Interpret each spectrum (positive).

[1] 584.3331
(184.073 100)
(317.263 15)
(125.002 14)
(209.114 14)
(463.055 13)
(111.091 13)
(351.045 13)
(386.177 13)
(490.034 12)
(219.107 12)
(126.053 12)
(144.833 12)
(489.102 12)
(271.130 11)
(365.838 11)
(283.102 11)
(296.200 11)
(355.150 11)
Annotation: Ion formula C30H51NO8P+; adduct and structure open. Eluted at 5.5 min.

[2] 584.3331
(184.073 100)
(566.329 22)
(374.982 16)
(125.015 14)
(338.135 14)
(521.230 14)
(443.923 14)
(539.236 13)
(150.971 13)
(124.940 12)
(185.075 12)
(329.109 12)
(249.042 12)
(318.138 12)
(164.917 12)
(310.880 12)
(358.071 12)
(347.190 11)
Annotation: Ion formula probably C30H51NO8P+. Eluted at 5.5 min.

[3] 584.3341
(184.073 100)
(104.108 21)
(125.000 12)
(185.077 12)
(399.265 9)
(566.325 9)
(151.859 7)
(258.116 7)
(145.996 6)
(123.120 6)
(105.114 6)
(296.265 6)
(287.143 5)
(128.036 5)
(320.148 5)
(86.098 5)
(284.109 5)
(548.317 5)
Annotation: C30H51NO8P+; most likely C30H50NO8P as [M+H]+. No structure assigned. Eluted at 5.6 min.
Assigned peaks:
- 104.108: C5H14NO+
- 125.000: C2H6O4P+
- 287.143: C21H19O+
- 399.265: C22H40O4P+
- 548.317: C30H47NO6P+
- 566.325: C30H49NO7P+

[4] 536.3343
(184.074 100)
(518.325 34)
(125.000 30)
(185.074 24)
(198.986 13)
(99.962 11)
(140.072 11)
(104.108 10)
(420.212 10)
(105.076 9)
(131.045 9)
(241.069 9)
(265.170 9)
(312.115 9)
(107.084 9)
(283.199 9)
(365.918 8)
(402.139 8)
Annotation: C26H51NO8P+; most likely C26H50NO8P as [M+H]+. No structure assigned. Eluted at 5.6 min.
Assigned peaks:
- 104.108: C5H14NO+
- 125.000: C2H6O4P+
- 420.212: C19H35NO7P+
- 518.325: C26H49NO7P+

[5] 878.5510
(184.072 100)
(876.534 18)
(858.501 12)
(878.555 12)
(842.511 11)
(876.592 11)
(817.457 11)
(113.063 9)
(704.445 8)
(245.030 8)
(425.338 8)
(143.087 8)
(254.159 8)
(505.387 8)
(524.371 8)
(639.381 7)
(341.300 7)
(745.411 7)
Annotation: Tentatively the lipid PC 40:8;O3 (C48H80NO11P, [M+H]+). Eluted at 8.2 min.
Assigned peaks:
- 245.030: C9H9O8+
- 254.159: C10H24NO6+
- 425.338: C22H50O5P+
- 505.387: C31H53O5+
- 704.445: C36H67NO10P+
- 842.511: C48H75O10P+•
- 878.555: C48H81NO11P+ (precursor)

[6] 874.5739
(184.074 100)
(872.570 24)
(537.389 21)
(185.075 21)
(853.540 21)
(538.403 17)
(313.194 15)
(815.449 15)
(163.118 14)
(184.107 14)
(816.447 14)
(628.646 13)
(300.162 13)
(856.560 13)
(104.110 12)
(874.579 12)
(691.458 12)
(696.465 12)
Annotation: Ion formula probably C46H85NO12P+. This scan alone may not settle the call. Eluted at 8.8 min.
Assigned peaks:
- 537.389: C28H58O7P+
- 538.403: C31H57NO4P+
- 691.458: C36H68O10P+
- 874.579: C46H85NO12P+ (precursor)

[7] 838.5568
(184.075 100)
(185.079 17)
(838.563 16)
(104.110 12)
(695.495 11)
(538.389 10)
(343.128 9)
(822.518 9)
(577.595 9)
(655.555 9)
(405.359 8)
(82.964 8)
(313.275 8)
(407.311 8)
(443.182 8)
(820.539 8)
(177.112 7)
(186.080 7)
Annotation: C46H81NO10P+; most likely C46H80NO10P as [M+H]+. No structure assigned. Eluted at 8.9 min.
Assigned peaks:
- 313.275: C19H37O3+
- 405.359: C23H49O5+
- 443.182: C21H32O8P+
- 577.595: C39H77O2+
- 838.563: C46H81NO10P+ (precursor)

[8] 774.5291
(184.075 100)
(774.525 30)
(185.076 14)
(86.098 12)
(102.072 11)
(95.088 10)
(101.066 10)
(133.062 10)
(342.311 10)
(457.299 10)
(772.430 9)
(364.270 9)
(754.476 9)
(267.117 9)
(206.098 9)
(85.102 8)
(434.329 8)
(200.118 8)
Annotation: Tentatively the lipid PS 35:2 (C41H76NO10P, [M+H]+). This scan alone may not settle the call. Eluted at 8.9 min.
Assigned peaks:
- 85.102: C6H13+
- 267.117: C21H15+
- 364.270: C18H38NO6+
- 434.329: C26H44NO4+
- 774.525: C41H77NO10P+ (precursor)

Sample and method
Sample origin: Mus musculus
Mass spectrometer: maXis
Preparation in this study: Tissue and swab extracts in ethanol-water (9:1) or methanol-water (1:1) with sulfa drug internal standards; reverse phase C18 LC-MS, ESI positive, maXis impact HD QTOF.
Study design: Metabolomes of organs from germ-free and specific pathogen free female mice were profiled to see how the microbiota shapes the chemistry of many body sites. Tissues were extracted with ethanol-water or methanol-water, with blanks and pooled mixes included.
Method: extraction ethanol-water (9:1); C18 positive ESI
Sex: female
Health: healthy
Genotype: germ free
Extract: ethanol-water (9:1)
Title: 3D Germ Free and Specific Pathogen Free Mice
